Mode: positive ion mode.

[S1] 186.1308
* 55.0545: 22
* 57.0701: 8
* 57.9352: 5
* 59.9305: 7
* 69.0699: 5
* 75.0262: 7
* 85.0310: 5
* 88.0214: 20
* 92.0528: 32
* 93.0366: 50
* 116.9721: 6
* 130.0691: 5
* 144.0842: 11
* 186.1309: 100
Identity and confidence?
Neutral losses: C3H6 to 144.0842. Small ions: 69.0699 C5H9+, 57.0701 C4H9+, 55.0545 C4H7+. No confident formula. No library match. Observed at 15.1 min.

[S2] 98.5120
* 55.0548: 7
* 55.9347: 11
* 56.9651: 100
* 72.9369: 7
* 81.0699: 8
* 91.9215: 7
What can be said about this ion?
No confident formula. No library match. Observed at 13.6 min.

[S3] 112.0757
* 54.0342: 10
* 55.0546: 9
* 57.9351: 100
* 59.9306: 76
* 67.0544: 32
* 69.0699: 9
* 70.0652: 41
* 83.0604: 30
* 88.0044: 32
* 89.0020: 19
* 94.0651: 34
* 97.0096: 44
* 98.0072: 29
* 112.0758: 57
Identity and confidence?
C6H10NO+; most likely C6H9NO as [M+H]+. No structure assigned. Much of the strong signal is not assigned to this ion. Observed at 15.3 min.

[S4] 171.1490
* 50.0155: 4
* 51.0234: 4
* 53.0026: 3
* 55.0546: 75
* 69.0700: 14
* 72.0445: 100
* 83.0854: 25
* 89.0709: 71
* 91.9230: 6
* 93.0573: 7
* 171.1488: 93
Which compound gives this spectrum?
C9H19N2O+; most likely C9H18N2O as [M+H]+. No structure assigned. Confidence 0.87. Observed at 14.6 min.
Possible structures for C9H18N2O [M+H]+ (probability): 3-Cyclohexyl-1,1-dimethylurea, CN(C)C(=O)NC1CCCCC1 14% | other 86%
Peaks: m/z 55.0546 C4H7+ | m/z 69.0700 C5H9+ | m/z 72.0445 C3H6NO+ (loss of C6H13N) | m/z 83.0854 C6H11+ (loss of C3H8N2O) | m/z 89.0709 C3H9N2O+ (loss of C6H10) | m/z 171.1488 C9H19N2O+ precursor

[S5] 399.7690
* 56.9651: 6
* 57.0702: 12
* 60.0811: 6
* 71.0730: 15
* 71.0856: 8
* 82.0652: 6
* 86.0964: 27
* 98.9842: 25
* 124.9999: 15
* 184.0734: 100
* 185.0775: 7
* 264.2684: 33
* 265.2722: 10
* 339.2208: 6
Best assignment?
Small ions: 86.0964 C5H12N+, 82.0652 C5H8N+, 71.0856 C5H11+, 60.0811 C3H10N+, 57.0702 C4H9+. No confident formula. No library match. Observed at 15.2 min.

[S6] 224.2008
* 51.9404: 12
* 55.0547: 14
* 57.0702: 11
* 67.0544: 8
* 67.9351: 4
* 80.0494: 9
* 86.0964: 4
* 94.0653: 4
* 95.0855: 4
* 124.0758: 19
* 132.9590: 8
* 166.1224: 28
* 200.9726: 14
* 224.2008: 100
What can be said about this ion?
C14H26NO+; most likely C14H25NO as [M+H]+. No structure assigned. Confidence 0.71. Observed at 13.3 min.
Peaks: m/z 55.0547 C4H7+ | m/z 57.0702 C4H9+ | m/z 67.0544 C5H7+ | m/z 80.0494 C5H6N+ | m/z 86.0964 C5H12N+ | m/z 94.0653 C6H8N+ | m/z 95.0855 C7H11+ | m/z 124.0758 C7H10NO+ | m/z 166.1224 C10H16NO+ (loss of C4H10) | m/z 224.2008 C14H26NO+ precursor

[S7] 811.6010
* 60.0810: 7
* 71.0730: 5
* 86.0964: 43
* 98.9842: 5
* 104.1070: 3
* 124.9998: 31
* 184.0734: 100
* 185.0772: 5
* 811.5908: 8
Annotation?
Likely the lipid PC 38:4 (C46H84NO8P, [M+H]+). The selected precursor is its M+1 isotope peak. Confidence 0.78. Observed at 13.1 min.

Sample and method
Source: Homo sapiens
Mass spectrometer: Q Exactive
Study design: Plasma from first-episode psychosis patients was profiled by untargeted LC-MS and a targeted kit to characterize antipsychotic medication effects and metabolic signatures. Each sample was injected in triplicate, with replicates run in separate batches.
This injection: method: 10 uL injection; material: plasma; clinical group: first episode psychosis
Study: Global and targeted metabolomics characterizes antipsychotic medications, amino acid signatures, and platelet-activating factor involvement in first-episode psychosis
